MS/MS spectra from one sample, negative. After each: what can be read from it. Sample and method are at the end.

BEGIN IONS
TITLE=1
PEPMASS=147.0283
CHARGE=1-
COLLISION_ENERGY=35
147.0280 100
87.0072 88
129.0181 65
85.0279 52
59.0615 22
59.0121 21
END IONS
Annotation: Mass differences fit H2O to 129.0181, C2H4O2 to 87.0072. Retention 628 s.

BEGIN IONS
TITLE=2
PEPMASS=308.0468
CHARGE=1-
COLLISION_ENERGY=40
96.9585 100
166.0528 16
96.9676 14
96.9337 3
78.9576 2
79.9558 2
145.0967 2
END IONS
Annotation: Reads as inorganic or metal-containing ion. Retention 635 s.

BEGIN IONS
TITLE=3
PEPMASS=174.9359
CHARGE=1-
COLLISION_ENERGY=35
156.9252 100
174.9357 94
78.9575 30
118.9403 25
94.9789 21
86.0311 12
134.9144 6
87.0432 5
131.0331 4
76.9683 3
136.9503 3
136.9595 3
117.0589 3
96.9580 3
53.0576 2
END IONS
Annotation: Reads as inorganic or metal-containing ion. Retention 635 s.

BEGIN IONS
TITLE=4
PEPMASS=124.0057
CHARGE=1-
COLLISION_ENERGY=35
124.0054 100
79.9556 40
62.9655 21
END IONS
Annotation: Reads as inorganic or metal-containing ion. This scan alone may not settle the call. The spectrum may be mixed. Retention 635 s.

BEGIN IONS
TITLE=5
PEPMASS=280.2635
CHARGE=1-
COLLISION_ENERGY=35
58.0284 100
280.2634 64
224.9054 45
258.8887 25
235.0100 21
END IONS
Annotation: Ion formula probably C18H34NO-. Retention 638 s.

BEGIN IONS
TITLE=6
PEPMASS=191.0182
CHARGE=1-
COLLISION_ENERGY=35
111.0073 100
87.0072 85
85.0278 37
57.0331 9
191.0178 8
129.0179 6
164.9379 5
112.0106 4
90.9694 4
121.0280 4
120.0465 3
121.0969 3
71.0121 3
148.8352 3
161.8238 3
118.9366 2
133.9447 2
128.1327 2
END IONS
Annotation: Composition C6H7O7-; not identified further. This scan alone may not settle the call. Much of the strong signal is not assigned to this ion. Retention 645 s.

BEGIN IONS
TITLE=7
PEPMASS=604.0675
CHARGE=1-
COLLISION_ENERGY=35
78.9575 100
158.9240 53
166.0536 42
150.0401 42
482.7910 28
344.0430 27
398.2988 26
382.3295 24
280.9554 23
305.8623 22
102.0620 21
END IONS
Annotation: Composition C16H24N5O16P2-; not identified further. Much of the strong signal is not assigned to this ion. Retention 648 s.

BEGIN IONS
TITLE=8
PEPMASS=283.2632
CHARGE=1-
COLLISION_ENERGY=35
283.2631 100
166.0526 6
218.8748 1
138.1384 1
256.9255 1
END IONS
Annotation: Composition C18H35O2-; not identified further. Retention 652 s.

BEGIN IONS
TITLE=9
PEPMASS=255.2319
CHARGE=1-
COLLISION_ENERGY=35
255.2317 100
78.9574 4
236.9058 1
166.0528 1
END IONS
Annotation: Ion formula probably C16H31O2-. Retention 652 s.

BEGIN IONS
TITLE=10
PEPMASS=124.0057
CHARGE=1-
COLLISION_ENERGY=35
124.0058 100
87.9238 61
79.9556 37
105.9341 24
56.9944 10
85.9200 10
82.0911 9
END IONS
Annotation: Reads as inorganic or metal-containing ion. This scan alone may not settle the call. The spectrum may be mixed. Retention 659 s.

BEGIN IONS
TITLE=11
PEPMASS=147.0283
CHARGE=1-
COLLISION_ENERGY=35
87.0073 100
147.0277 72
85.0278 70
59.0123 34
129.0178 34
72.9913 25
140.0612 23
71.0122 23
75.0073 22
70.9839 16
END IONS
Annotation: Mass differences fit H2O to 129.0178, C2H4O2 to 87.0073. Retention 663 s.

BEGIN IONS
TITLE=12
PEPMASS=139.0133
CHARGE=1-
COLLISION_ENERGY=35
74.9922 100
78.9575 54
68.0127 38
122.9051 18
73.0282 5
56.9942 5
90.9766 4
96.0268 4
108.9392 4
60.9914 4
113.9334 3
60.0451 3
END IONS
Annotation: Reads as inorganic or metal-containing ion. This scan alone may not settle the call. Retention 663 s.

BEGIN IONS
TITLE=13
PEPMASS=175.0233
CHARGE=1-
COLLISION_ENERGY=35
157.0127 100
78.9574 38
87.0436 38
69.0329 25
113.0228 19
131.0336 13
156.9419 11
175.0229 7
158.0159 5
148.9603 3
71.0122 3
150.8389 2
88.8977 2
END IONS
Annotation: Composition C6H7O6-; not identified further. This scan alone may not settle the call. Much of the strong signal is not assigned to this ion. Retention 666 s.

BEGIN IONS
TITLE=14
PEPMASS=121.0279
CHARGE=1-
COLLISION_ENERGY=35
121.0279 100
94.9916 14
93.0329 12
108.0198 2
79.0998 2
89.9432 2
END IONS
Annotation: Mass differences fit CO to 93.0329. Small ions: 108.0198 C4H2N3O-. Retention 673 s.

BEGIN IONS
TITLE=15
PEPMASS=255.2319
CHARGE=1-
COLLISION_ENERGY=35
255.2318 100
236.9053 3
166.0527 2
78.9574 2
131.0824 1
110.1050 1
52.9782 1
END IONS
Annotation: C16H31O2-; most likely C16H32O2 as [M-H]-. No structure assigned. Retention 676 s.

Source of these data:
Organism or sample type: Mus musculus
Instrument: Thermo Q Exactive Orbitrap
Study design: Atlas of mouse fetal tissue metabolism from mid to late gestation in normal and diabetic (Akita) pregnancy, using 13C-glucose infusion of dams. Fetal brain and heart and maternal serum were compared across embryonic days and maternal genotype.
This injection: treatment: 13C-glucose infusion of dam for 3 hours; material: fetal heart; health: diabetic pregnancy (hyperglycemic); genotype: Akita diabetic dam; time: embryonic day 12
Project: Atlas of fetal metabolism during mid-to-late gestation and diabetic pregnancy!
